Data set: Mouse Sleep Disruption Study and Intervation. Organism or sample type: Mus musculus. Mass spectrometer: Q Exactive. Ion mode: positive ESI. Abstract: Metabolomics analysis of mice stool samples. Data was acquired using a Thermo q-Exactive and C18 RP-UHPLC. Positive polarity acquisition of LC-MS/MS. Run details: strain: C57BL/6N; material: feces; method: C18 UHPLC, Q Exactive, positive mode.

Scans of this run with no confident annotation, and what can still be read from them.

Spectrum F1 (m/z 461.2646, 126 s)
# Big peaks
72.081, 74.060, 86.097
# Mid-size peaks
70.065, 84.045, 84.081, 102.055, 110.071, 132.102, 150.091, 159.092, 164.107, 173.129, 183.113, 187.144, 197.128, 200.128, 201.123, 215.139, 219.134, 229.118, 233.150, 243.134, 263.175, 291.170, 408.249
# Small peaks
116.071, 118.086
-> Small ions: 159.092 C10H11N2+, 118.086 C5H12NO2+, 116.071 C5H10NO2+, 102.055 C4H8NO2+, 86.097 C5H12N+, 84.081 C5H10N+, 84.045 C4H6NO+, 74.060 C3H8NO+, 72.081 C4H10N+, 70.065 C4H8N+. Ranked ion formulas (unconfirmed): C25H37N2O6+ (score 0.31, explains 100%). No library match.

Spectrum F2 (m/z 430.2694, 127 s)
# Big peaks
70.066 [C4H8N+], 86.097 [C5H12N+]
# Mid-size peaks
72.081 [C4H10N+], 132.102 [C6H14NO2+], 157.134 [C8H17N2O+], 183.113 [C9H15N2O2+], 201.123 [C9H17N2O3+], 203.139 [C9H19N2O3+], 215.139 [C10H19N2O3+], 228.135 [C10H18N3O3+], 229.119 [C10H17N2O4+], 229.155 [C11H21N2O3+], 243.134 [C11H19N2O4+]
# Small peaks
84.045 [C4H6NO+], 84.081, 102.055 [C4H8NO2+], 116.071 [C5H10NO2+], 120.081, 143.118 [C7H15N2O+], 171.113 [C8H15N2O2+], 173.129 [C8H17N2O2+], 185.129 [C9H17N2O2+], 186.088, 197.129, 211.108, 230.158, 299.171, 300.154
-> Tentative composition C19H36N5O6+. (p = 0.56)

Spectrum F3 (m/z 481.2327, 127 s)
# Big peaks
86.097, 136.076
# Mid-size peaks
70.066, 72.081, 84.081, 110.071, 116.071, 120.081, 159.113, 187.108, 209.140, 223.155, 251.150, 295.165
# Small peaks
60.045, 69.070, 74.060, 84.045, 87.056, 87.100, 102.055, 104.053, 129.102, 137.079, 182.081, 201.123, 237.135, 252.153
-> Small ions: 116.071 C5H10NO2+, 86.097 C5H12N+, 84.081 C5H10N+, 84.045 C4H6NO+, 72.081 C4H10N+, 70.066 C4H8N+. Ranked ion formulas (unconfirmed): C27H33N2O6+ (score 0.35, explains 91%). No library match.

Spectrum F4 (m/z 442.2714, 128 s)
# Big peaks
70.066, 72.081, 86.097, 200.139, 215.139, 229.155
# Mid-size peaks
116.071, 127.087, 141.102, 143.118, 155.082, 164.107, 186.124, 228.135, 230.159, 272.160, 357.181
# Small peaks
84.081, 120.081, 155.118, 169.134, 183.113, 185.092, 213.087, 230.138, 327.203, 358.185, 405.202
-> Small ions: 116.071 C5H10NO2+, 86.097 C5H12N+, 84.081 C5H10N+, 72.081 C4H10N+, 70.066 C4H8N+. Ranked ion formulas (unconfirmed): C25H36N3O4+ (score 0.45, explains 91%). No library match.

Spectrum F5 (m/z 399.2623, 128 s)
# Big peaks
70.066 [C4H8N+], 120.081, 229.155 [C11H21N2O3+]
# Mid-size peaks
72.081 [C4H10N+], 84.081 [C5H10N+], 86.097 [C5H12N+], 116.071 [C5H10NO2+], 143.118 [C7H15N2O+], 191.118 [C11H15N2O+], 215.139 [C10H19N2O3+], 221.129 [C12H17N2O2+], 230.158
# Small peaks
71.069, 74.060, 84.045 [C4H6NO+], 101.071 [C4H9N2O+], 110.071 [C5H8N3+], 136.076 [C8H10NO+], 141.102 [C7H13N2O+], 157.134 [C8H17N2O+], 169.097 [C8H13N2O2+], 169.134 [C9H17N2O+], 171.113 [C8H15N2O2+], 182.081 [C9H12NO3+], 183.150 [C10H19N2O+], 185.129, 211.144, 219.113 [C12H15N2O2+]
-> Tentatively CCC(C)C(NC(=O)C1CCCN1C(=O)C(NC(=O)C(C)N)C(C)C)C(=O)O or a related isomer (C19H34N4O5, [M+H]+). (p = 0.52).
Structure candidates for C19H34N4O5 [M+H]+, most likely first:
  CCC(C)C(NC(=O)C1CCCN1C(=O)C(NC(=O)C(C)N)C(C)C)C(=O)O 12%
  CCC(C)C(NC(=O)C1CCCN1C(=O)C(C)NC(=O)C(N)C(C)C)C(=O)O (in silico) 4%
  not listed 84%

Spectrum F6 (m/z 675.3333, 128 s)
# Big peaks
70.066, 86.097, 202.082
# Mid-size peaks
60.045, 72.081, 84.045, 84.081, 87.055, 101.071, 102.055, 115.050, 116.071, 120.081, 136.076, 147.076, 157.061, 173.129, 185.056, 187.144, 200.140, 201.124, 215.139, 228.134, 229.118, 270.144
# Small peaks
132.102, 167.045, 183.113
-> Small ions: 157.061 C6H9N2O3+, 147.076 C5H11N2O3+, 116.071 C5H10NO2+, 115.050 C4H7N2O2+, 102.055 C4H8NO2+, 101.071 C4H9N2O+, 87.055 C3H7N2O+, 86.097 C5H12N+, 84.081 C5H10N+, 84.045 C4H6NO+, 72.081 C4H10N+, 70.066 C4H8N+, 60.045 C2H6NO+. Formula: undetermined. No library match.

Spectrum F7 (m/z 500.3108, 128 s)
# Big peaks
70.066 [C4H8N+], 86.097 [C5H12N+], 229.155 [C11H21N2O3+]
# Mid-size peaks
72.081 [C4H10N+], 74.060 [C3H8NO+], 84.081 [C5H10N+], 116.071 [C5H10NO2+], 120.081, 143.118 [C7H15N2O+], 171.113 [C8H15N2O2+], 215.140 [C10H19N2O3+], 217.119 [C9H17N2O4+], 230.158
# Small peaks
71.069, 84.045 [C4H6NO+], 110.071 [C5H8N3+], 127.087, 129.102 [C6H13N2O+], 136.076 [C8H10NO+], 153.102 [C8H13N2O+], 156.077 [C6H10N3O2+], 173.092, 181.098 [C9H13N2O2+], 187.108 [C8H15N2O3+], 199.108 [C9H15N2O3+], 272.161 [C12H22N3O4+], 312.191 [C15H26N3O4+], 330.202 [C15H28N3O5+]
-> Likely formula C23H41N5O7 ([M+H]+, ion C23H42N5O7+). (p = 0.85)

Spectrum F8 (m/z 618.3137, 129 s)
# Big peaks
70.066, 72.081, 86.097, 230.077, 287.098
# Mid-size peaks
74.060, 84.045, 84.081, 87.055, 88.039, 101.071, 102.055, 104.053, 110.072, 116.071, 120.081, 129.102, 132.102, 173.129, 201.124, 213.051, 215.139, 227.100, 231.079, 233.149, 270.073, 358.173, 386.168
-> Small ions: 116.071 C5H10NO2+, 102.055 C4H8NO2+, 101.071 C4H9N2O+, 88.039 C3H6NO2+, 87.055 C3H7N2O+, 86.097 C5H12N+, 84.081 C5H10N+, 84.045 C4H6NO+, 74.060 C3H8NO+, 72.081 C4H10N+, 70.066 C4H8N+. Formula: undetermined. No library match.

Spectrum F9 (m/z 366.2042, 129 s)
# Big peaks
70.066 [C4H8N+], 72.081 [C4H10N+], 84.081 [C5H10N+], 86.097 [C5H12N+], 120.081, 136.076 [C8H10NO+], 173.129 [C8H17N2O2+], 201.123 [C9H17N2O3+], 207.113 [C11H15N2O2+]
# Mid-size peaks
74.060 [C3H8NO+], 84.045 [C4H6NO+], 110.071 [C5H8N3+], 116.071 [C5H10NO2+], 128.107 [C7H14NO+], 129.102 [C6H13N2O+], 130.086 [C6H12NO2+], 132.102 [C6H14NO2+], 166.086 [C9H12NO2+], 203.139 [C9H19N2O3+], 206.092 [C10H12N3O2+], 235.108 [C12H15N2O3+], 267.134 [C13H19N2O4+]
# Small peaks
56.050 [C3H6N+], 69.070 [C5H9+], 87.055 [C3H7N2O+], 88.039 [C3H6NO2+], 137.079, 244.165 [C11H22N3O3+]
-> Tentatively Ser-Ile-Phe, CCC(C)C(NC(=O)C(N)CO)C(=O)NC(Cc1ccccc1)C(=O)O or a related isomer (C18H27N3O5, [M+H]+). Class: Polypeptides. (p = 0.51)

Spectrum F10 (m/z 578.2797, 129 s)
# Big peaks
70.065 [C4H8N+], 72.081 [C4H10N+], 86.097 [C5H12N+], 201.123 [C9H17N2O3+], 301.152
# Mid-size peaks
56.050 [C3H6N+], 74.060 [C3H8NO+], 84.045 [C4H6NO+], 84.081 [C5H10N+], 101.071 [C4H9N2O+], 102.055 [C4H8NO2+], 104.053, 110.071 [C5H8N3+], 116.071 [C5H10NO2+], 120.081, 129.102 [C6H13N2O+], 136.076 [C8H10NO+], 150.058, 159.077 [C6H11N2O3+], 159.092 [C10H11N2+], 187.108 [C8H15N2O3+], 188.068 [C9H11NNaO2+], 215.139 [C10H19N2O3+], 217.118 [C9H17N2O4+], 229.118 [C10H17N2O4+], 263.140, 272.124 [C11H18N3O5+], 578.279 [C25H41N5NaO9+ (precursor)]
-> Likely formula C25H41N5O9 ([M+Na]+, ion C25H41N5NaO9+). A better scan would help confirm this. (p = 0.84)

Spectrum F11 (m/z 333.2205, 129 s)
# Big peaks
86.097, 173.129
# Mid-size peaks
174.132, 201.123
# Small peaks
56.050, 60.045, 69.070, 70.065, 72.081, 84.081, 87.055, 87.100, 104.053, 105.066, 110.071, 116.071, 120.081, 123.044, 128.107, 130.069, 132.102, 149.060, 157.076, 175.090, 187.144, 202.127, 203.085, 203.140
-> Small ions: 87.055 C3H7N2O+, 86.097 C5H12N+, 70.065 C4H8N+, 60.045 C2H6NO+. Ranked ion formulas (unconfirmed): C16H33N2O3S+ (score 0.33, explains 97%). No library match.

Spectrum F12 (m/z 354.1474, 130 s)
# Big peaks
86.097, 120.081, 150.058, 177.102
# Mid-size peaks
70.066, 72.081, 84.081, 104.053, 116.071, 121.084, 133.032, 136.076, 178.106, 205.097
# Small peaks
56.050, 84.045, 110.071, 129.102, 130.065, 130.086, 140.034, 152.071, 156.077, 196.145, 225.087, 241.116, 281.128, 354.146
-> Small ions: 130.065 C9H8N+, 116.071 C5H10NO2+, 86.097 C5H12N+, 84.081 C5H10N+, 72.081 C4H10N+, 70.066 C4H8N+. Ranked ion formulas (unconfirmed): C16H24N3O4S+ (score 0.11, explains 93%). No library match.

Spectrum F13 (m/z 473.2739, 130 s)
# Big peaks
86.097 [C5H12N+], 229.093 [C8H13N4O4+]
# Mid-size peaks
70.066 [C4H8N+], 72.081 [C4H10N+], 87.055 [C3H7N2O+], 184.072 [C7H10N3O3+], 195.040 [C8H7N2O4+], 212.067 [C8H10N3O4+], 342.178 [C14H24N5O5+]
# Small peaks
84.081 [C5H10N+], 88.039 [C3H6NO2+], 110.071 [C5H8N3+], 116.071 [C5H10NO2+], 120.081, 132.102 [C6H14NO2+], 142.061 [C5H8N3O2+], 143.118 [C7H15N2O+], 167.045 [C7H7N2O3+], 171.113 [C8H15N2O2+], 187.108 [C8H15N2O3+], 200.142, 201.098 [C7H13N4O3+], 230.077 [C8H12N3O5+], 230.096, 245.186 [C12H25N2O3+], 280.129 [C13H18N3O4+], 297.156 [C13H21N4O4+], 325.149 [C9H21N6O7+]
-> Likely formula C20H36N6O7 ([M+H]+, ion C20H37N6O7+). (p = 0.86)

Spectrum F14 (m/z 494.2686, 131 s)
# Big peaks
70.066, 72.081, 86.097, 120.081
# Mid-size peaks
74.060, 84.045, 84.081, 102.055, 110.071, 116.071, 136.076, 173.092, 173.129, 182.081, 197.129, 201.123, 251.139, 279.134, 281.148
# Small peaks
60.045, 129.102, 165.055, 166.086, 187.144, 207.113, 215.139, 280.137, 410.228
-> Small ions: 116.071 C5H10NO2+, 102.055 C4H8NO2+, 86.097 C5H12N+, 84.081 C5H10N+, 84.045 C4H6NO+, 74.060 C3H8NO+, 72.081 C4H10N+, 70.066 C4H8N+, 60.045 C2H6NO+. Ranked ion formulas (unconfirmed): C25H40N3O5S+ (score 0.15, explains 100%). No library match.

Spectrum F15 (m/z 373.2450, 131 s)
# Big peaks
86.097 [C5H12N+], 132.102 [C6H14NO2+], 197.129 [C10H17N2O2+]
# Mid-size peaks
70.065 [C4H8N+], 83.061 [C4H7N2+], 84.045 [C4H6NO+], 129.066 [C5H9N2O2+], 196.145 [C10H18N3O+], 214.155 [C10H20N3O2+], 215.139 [C10H19N2O3+], 224.140 [C11H18N3O2+], 242.150 [C11H20N3O3+], 355.234 [C17H31N4O4+]
# Small peaks
69.070, 72.081 [C4H10N+], 84.081 [C5H10N+], 87.100, 101.071 [C4H9N2O+], 102.055 [C4H8NO2+], 116.071 [C5H10NO2+], 120.081, 141.066 [C6H9N2O2+], 146.118 [C7H16NO2+], 181.097, 198.132, 209.092, 225.124 [C11H17N2O3+], 243.133 [C11H19N2O4+]
-> Tentatively Gln-Leu-Ile, CCC(C)C(NC(=O)C(CC(C)C)NC(=O)C(N)CCC(N)=O)C(=O)O or a related isomer (C17H32N4O5, [M+H]+). (p = 0.51)

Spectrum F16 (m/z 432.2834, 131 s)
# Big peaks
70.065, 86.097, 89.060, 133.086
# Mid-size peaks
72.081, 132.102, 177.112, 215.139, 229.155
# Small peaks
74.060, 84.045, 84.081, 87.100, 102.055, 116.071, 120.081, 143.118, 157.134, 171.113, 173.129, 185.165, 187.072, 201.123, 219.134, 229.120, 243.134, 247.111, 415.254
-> Small ions: 116.071 C5H10NO2+, 102.055 C4H8NO2+, 89.060 C4H9O2+, 86.097 C5H12N+, 84.081 C5H10N+, 84.045 C4H6NO+, 72.081 C4H10N+, 70.065 C4H8N+. Formula: undetermined. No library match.

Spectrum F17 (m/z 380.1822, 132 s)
# Big peaks
72.081 [C4H10N+], 120.081, 187.108 [C8H15N2O3+], 268.127
# Mid-size peaks
70.066 [C4H8N+], 84.081 [C5H10N+], 86.097 [C5H12N+], 127.087 [C6H11N2O+], 142.086 [C7H12NO2+], 155.043, 166.086 [C9H12NO2+], 188.111, 215.103 [C9H15N2O4+], 271.169 [C16H21N3O+•], 289.180, 317.175 [C17H23N3O3+•]
# Small peaks
84.045 [C4H6NO+], 116.071 [C5H10NO2+], 119.086 [C9H11+], 169.097 [C8H13N2O2+], 217.097 [C12H13N2O2+], 222.121, 235.108 [C12H15N2O3+], 243.174 [C17H23O+], 263.102 [C13H15N2O4+], 299.164, 345.171, 363.181
-> Tentatively Asp-Val-Phe, CC(C)C(NC(=O)C(N)CC(=O)O)C(=O)NC(Cc1ccccc1)C(=O)O or a related isomer (C18H25N3O6, [M+H]+). Class: Polypeptides. (p = 0.63).
Structure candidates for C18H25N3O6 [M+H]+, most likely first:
  Asp-Val-Phe, CC(C)C(NC(=O)C(N)CC(=O)O)C(=O)NC(Cc1ccccc1)C(=O)O 63%
  not listed 37%

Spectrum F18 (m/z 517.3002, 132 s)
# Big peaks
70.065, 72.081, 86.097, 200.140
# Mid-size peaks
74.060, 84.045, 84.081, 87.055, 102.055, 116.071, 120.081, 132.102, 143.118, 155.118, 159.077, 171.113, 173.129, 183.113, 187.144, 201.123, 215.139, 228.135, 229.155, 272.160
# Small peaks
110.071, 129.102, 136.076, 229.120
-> Small ions: 159.077 C6H11N2O3+, 116.071 C5H10NO2+, 102.055 C4H8NO2+, 87.055 C3H7N2O+, 86.097 C5H12N+, 84.081 C5H10N+, 84.045 C4H6NO+, 74.060 C3H8NO+, 72.081 C4H10N+, 70.065 C4H8N+. Formula: undetermined. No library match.

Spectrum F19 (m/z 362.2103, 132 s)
# Big peaks
70.066 [C4H8N+], 86.097 [C5H12N+], 172.116 [C9H18NS+], 217.137 [C10H21N2OS+]
# Mid-size peaks
56.050 [C3H6N+], 72.081 [C4H10N+], 84.081 [C5H10N+], 87.100, 104.053 [C4H10NS+], 116.071 [C5H10NO2+], 120.081, 132.102 [C6H14NO2+], 157.134 [C8H17N2O+], 200.140 [C9H18N3O2+], 201.124 [C9H17N2O3+], 201.143 [C10H21N2S+], 202.127 [C10H20NOS+], 202.145 [C10H20NO3+], 216.123 [C10H18NO4+], 218.140, 231.171 [C11H23N2O3+], 245.132 [C11H21N2O2S+]
# Small peaks
110.071 [C5H8N3+], 141.102 [C7H13N2O+], 169.134 [C9H17N2O+], 185.129 [C9H17N2O2+], 219.150 [C13H19N2O+], 246.134
-> Likely formula C16H31N3O4S ([M+H]+, ion C16H32N3O4S+). (p = 0.83).
Structure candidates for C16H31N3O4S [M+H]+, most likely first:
  Met-Ile-Val, CCC(C)C(NC(=O)C(N)CCSC)C(=O)NC(C(=O)O)C(C)C 11%
  Met-Leu-Val, CSCCC(N)C(=O)NC(CC(C)C)C(=O)NC(C(=O)O)C(C)C 9%
  not listed 80%
